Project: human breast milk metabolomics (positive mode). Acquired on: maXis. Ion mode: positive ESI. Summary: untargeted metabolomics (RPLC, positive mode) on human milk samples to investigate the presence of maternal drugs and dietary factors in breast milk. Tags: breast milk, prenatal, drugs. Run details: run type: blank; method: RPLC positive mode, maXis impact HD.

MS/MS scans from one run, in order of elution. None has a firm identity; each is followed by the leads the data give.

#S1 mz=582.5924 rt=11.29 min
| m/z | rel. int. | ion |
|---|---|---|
| 94.0733 | 11 |  |
| 117.0945 | 9 |  |
| 124.8632 | 8 |  |
| 136.1144 | 9 |  |
| 254.2337 | 9 |  |
| 281.2977 | 31 | C18H37N2+ |
| 282.2786 | 100 | C18H36NO+ |
| 283.2819 | 47 |  |
| 284.2764 | 8 |  |
| 299.3055 | 67 | C18H39N2O+ |
| 300.3058 | 16 |  |
| 367.2201 | 8 |  |
| 520.5264 | 12 | C33H66N3O+ (loss of C3H10O) |
| 537.5351 | 41 | C34H69N2O2+ (loss of C2H7N) |
| 538.5393 | 10 |  |
| 539.4421 | 9 |  |
| 580.3547 | 11 |  |
| 580.4987 | 17 |  |
Result: Tentatively N-[2-(hexadecanoylamino)ethyl]octadecanamide, CCCCCCCCCCCCCCCCCC(=O)NCCNC(=O)CCCCCCCCCCCCCCC or a related isomer (C36H72N2O2, [M+NH4]+). A better scan would help confirm this.
Ranked candidates for C36H72N2O2 [M+NH4]+: N-[2-(hexadecanoylamino)ethyl]octadecanamide, CCCCCCCCCCCCCCCCCC(=O)NCCNC(=O)CCCCCCCCCCCCCCC: 67% | other: 33%

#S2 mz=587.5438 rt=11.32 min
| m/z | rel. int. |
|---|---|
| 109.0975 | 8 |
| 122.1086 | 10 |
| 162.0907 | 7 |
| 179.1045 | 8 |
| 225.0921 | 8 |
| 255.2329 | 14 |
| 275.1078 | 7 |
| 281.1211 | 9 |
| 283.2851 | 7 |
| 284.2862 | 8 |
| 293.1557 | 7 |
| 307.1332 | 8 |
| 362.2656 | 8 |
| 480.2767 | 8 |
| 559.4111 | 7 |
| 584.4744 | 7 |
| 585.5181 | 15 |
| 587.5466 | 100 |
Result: Tentative composition C36H72N2NaO2+. Another ion of the same compound would help confirm this.

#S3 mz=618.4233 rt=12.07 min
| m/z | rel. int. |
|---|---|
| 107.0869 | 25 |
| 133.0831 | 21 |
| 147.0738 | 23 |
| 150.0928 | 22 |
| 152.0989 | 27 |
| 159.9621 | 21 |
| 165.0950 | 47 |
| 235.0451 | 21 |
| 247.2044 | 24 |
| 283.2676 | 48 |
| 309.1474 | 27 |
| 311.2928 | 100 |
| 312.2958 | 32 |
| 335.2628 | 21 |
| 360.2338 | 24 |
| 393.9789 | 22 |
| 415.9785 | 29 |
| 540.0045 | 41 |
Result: Tentative composition C32H60NO10+. This spectrum alone may not be enough to confirm it. Some main peaks are unassigned, so the spectrum may be mixed.
